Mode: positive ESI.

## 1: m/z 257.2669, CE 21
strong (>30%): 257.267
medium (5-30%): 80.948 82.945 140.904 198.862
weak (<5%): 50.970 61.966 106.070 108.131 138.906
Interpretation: Likely inorganic or metal-containing ion. (p = 0.80). It comes off at 2.0 min.

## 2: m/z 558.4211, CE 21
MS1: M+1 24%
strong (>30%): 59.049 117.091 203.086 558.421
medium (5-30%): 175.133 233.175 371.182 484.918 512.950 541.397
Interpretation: Likely PPG (9), CC(O)COC(C)COC(C)COC(C)COC(C)COC(C)COC(C)COC(C)COC(C)CO (C27H56O10, [M+NH4]+). It comes off at 2.0 min.

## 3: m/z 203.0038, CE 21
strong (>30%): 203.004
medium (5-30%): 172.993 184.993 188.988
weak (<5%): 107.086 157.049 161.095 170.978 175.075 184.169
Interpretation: Precursor loses H2O to 184.993, CH2O to 172.993, CH4O to 170.978. Formula candidates: C7H8ClN2OS+ 0.69; C6H8N2O2PS+ 0.17; C4H11O5S2+ 0.13. If right, neutral C7H7ClN2OS, [M+H]+. Under C7H8ClN2OS+: main product ions: 188.988 C6H6ClN2OS+, 184.993 C7H6ClN2S+, 172.993 C6H6ClN2S+, 170.978 C6H4ClN2S+. It comes off at 2.0 min.

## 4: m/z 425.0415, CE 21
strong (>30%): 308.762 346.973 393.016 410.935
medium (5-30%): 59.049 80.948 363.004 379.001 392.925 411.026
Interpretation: Precursor loses CH4O to 393.016. The spectrum may be mixed. It comes off at 2.0 min.

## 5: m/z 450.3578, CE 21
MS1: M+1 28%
strong (>30%): 60.081 [C3H10N+]
medium (5-30%): 86.048 223.853 245.026 249.124 314.886 339.070 363.923 432.004 450.358 [precursor]
Interpretation: Ion formula probably C27H48NO4+. A better scan would help confirm this. (p = 0.79). It comes off at 2.0 min.

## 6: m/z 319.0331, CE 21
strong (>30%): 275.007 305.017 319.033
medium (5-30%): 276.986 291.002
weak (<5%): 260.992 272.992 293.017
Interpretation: Formula candidates: C17H10ClF2O2+ 0.40; C8H15O11S+ 0.38; C16H16BrO2+ 0.09. It comes off at 2.0 min.

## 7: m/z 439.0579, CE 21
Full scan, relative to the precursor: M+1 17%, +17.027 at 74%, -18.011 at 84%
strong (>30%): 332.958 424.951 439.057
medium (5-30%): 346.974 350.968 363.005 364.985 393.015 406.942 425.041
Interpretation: Likely inorganic or metal-containing ion. (p = 0.80). It comes off at 2.0 min.

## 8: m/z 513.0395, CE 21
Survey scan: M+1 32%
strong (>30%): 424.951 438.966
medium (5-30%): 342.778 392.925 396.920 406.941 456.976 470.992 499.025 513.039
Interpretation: Likely inorganic or metal-containing ion. (p = 0.80). It comes off at 2.0 min.

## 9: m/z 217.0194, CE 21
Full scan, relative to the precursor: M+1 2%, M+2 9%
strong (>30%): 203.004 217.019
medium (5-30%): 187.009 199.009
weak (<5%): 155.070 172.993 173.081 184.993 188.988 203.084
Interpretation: Precursor loses H2O to 199.009, CH2O to 187.009, CH4O to 184.993. Formula candidates: C7H10N2O2PS+ 0.27; C5H13O5S2+ 0.12. It comes off at 2.0 min.

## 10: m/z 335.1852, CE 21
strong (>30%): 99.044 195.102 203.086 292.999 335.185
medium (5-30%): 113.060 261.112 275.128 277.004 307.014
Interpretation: Formula candidates: C19H27O5+ 0.73. Under C19H27O5+: fragment formulas: 275.128 C16H19O4+, 261.112 C15H17O4+, 203.086 C16H11+, 195.102 C11H15O3+, 113.060 C6H9O2+, 99.044 C5H7O2+. The spectrum may be mixed. It comes off at 2.0 min.

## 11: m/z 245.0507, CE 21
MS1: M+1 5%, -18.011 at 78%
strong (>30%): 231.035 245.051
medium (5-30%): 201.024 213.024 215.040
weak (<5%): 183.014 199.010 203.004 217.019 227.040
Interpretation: Precursor loses CH4O to 213.024. Formula candidates: C10H14ClN2OS+ 0.62. If right, neutral C10H13ClN2OS, [M+H]+. Under C10H14ClN2OS+: assigned ions: 231.035 C9H12ClN2OS+, 215.040 C9H12ClN2S+, 213.024 C9H10ClN2S+, 201.024 C8H10ClN2S+. It comes off at 2.0 min.

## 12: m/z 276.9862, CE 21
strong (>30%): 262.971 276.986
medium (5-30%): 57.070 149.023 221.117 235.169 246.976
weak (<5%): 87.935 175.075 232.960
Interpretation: Likely inorganic or metal-containing ion. A better scan would help confirm this. (p = 0.78). It comes off at 2.0 min.

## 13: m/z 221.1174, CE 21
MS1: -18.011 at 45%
strong (>30%): 221.117 [precursor]
medium (5-30%): 203.086
weak (<5%): 95.984 [C4O3+•] 137.060 [C8H9O2+ (C5H8O lost)] 161.096 [C11H13O+ (C2H4O2 lost)] 165.054 [C9H9O3+ (C4H8 lost)] 193.122 [C12H17O2+ (CO lost)] 203.144
Interpretation: The ion is C13H17O3+. A better scan would help confirm this. (p = 0.96). It comes off at 2.0 min.

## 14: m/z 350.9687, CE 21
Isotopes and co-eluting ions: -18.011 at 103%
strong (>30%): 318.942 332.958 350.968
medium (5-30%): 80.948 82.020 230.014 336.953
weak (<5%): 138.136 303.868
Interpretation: Likely inorganic or metal-containing ion. (p = 0.80). It comes off at 2.0 min.

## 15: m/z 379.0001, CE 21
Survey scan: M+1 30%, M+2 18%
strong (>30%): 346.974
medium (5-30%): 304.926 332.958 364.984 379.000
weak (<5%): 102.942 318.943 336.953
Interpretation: Likely inorganic or metal-containing ion. (p = 0.80). It comes off at 2.0 min.

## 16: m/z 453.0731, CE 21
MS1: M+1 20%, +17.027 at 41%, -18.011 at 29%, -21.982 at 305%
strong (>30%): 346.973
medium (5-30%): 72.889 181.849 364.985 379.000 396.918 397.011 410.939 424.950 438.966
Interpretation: Likely inorganic or metal-containing ion. (p = 0.80). It comes off at 2.0 min.

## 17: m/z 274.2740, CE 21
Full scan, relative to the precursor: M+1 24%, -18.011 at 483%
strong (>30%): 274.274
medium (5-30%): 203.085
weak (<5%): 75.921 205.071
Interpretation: Ion formula probably C16H36NO2+. It comes off at 1.9 min.

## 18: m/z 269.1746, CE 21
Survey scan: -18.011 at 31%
strong (>30%): 269.175 [precursor]
medium (5-30%): 139.003 153.092 [C9H13O2+] 163.148 [C12H19+] 165.164 [C12H21+] 195.102 [C11H15O3+ (C4H10O lost)] 203.086 209.154 [C13H21O2+ (C2H4O2 lost)] 233.154 [C15H21O2+ (2 H2O lost)] 251.164 [C15H23O3+ (H2O lost)]
Interpretation: Ion formula probably C15H25O4+. (p = 0.77). It comes off at 2.0 min.
Candidates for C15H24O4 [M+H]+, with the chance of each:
  Deoxydihydro-artemisinin, CC1CCC2C(C)C(O)OC3OC4(C)CCC1C32O4 0.17
  CC1CCC2C(C)COC3OC4(C)CCC1C32OO4 0.15
  something else 0.68

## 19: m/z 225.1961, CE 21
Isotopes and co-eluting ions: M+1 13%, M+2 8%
strong (>30%): 225.196 [precursor]
medium (5-30%): 100.112 [C6H14N+] 102.128 [C6H16N+] 203.085
weak (<5%): 74.978 105.033 [C7H5O+] 118.011 180.175 [C12H22N+ (CH3NO lost)] 208.171
Interpretation: Ion formula probably C13H25N2O+. (p = 0.72). It comes off at 2.0 min.

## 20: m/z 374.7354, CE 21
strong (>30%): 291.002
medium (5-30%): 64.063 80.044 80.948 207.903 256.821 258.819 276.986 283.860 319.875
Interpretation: Likely inorganic or metal-containing ion. (p = 0.80) The spectrum may be mixed. It comes off at 1.9 min.

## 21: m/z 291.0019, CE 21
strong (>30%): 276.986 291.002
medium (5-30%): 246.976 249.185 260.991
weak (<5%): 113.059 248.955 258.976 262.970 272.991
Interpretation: Likely inorganic or metal-containing ion. (p = 0.80). It comes off at 2.0 min.

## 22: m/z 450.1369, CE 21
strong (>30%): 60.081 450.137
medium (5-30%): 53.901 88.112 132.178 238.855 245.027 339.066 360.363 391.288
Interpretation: Unassigned. The spectrum may be mixed. It comes off at 2.0 min.

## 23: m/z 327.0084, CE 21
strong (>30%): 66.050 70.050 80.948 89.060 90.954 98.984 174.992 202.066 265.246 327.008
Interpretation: Tentatively Tris(1-chloro-2-propyl)phosphate, CC(CCl)OP(=O)(OC(C)CCl)OC(C)CCl or a related isomer (C9H18Cl3O4P, [M+H]+). It comes off at 2.0 min.

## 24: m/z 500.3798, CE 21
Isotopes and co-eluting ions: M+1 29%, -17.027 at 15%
strong (>30%): 59.049 [C3H7O+] 117.091 [C6H13O2+] 203.085 500.380 [precursor]
medium (5-30%): 57.033 [C3H5O+] 175.133 [C9H19O3+] 233.176 [C12H25O4+] 411.937 425.951 483.352 [C24H51O9+ (NH3 lost)]
Interpretation: Likely PPG (8), CC(O)COC(C)COC(C)COC(C)COC(C)COC(C)COC(C)COC(C)CO (C24H50O9, [M+NH4]+). (p = 0.87). It comes off at 2.0 min.
Candidates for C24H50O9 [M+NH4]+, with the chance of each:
  PPG (8), CC(O)COC(C)COC(C)COC(C)COC(C)COC(C)COC(C)COC(C)CO 0.87
  something else 0.13

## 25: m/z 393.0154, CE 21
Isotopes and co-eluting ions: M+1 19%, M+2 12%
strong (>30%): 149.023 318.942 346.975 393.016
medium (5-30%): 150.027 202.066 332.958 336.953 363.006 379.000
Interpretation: Precursor loses CH2O to 363.006, C4H8 to 336.953. It comes off at 2.0 min.

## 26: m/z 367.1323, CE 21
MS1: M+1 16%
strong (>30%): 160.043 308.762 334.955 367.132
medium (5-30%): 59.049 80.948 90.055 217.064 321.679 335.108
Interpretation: The ion is C17H23N2O5S+. A better scan would help confirm this. It comes off at 1.9 min.

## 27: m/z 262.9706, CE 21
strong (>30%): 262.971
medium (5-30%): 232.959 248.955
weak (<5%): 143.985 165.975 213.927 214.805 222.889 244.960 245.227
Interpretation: Likely inorganic or metal-containing ion. (p = 0.65). It comes off at 2.0 min.

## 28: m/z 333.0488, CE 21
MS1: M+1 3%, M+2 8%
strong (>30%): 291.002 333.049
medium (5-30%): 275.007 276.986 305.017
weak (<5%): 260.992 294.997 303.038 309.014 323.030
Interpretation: Likely metal adduct ion. (p = 0.61). It comes off at 2.0 min.

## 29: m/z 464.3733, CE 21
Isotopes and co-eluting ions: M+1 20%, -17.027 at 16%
strong (>30%): 74.096 [C4H12N+] 203.086
medium (5-30%): 60.972 102.128 [C6H16N+] 215.150 464.373 [precursor]
Interpretation: Ion formula probably C28H50NO4+. A better scan would help confirm this. (p = 0.82). It comes off at 2.0 min.

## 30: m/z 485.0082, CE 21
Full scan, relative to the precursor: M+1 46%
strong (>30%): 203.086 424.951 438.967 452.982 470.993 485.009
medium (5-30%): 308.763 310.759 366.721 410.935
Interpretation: Likely inorganic or metal-containing ion. (p = 0.80). It comes off at 2.0 min.

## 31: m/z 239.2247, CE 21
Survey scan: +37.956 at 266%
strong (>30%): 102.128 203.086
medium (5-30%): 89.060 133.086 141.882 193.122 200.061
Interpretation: No confident match or formula. It comes off at 2.0 min.

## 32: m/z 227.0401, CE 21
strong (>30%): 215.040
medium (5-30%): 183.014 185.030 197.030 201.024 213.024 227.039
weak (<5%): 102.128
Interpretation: Formula candidates: C10H12ClN2S+ 0.29; C7H15O4S2+ 0.09. It comes off at 2.0 min.

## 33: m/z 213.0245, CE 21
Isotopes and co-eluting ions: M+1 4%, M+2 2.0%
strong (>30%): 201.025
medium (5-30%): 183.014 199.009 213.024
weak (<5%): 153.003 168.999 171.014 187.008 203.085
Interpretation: Precursor loses CH2O to 183.014. Formula candidates: C6H13O4S2+ 0.29. It comes off at 2.0 min.

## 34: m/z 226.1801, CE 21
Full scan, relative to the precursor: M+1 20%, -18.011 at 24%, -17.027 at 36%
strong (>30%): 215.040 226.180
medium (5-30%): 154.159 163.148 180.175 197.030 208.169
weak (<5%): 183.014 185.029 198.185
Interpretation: Ion formula probably C13H24NO2+. The call may need more than this one scan. It comes off at 2.0 min.

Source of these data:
Sample origin: Homo sapiens; human cytomegalovirus
Acquired on: Thermo Orbitrap Exploris 240
Preparation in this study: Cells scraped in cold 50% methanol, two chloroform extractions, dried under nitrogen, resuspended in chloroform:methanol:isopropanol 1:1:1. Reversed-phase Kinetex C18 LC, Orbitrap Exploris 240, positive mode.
Method: positive mode, reversed phase C18
Material: cultured primary fibroblast cells
Time: 72 hours post infection
Treatment: HCMV infection with vehicle (water)
Strain: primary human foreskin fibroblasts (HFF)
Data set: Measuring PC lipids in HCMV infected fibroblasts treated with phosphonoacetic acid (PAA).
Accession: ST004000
